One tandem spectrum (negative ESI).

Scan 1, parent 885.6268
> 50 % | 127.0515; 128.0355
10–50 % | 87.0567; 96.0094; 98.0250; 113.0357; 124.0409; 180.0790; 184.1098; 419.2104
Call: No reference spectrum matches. No formula scored well. The spectrum may be mixed. RT 582 s. Collision energy 40.

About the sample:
Sample origin: Mus musculus
Instrument: Thermo Q Exactive HF hybrid Orbitrap
Study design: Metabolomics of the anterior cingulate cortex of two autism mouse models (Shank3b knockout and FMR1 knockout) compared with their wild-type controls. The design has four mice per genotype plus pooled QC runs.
Strain: C57 (wild-type control for Shank3b)
Genotype: wild type
Material: anterior cingulate cortex
Sample metadata: chromatography: Reversed phase; Thermo Hypersil GOLD aQ (100 x 2.1mm,1.9um); treatment: WT
Project: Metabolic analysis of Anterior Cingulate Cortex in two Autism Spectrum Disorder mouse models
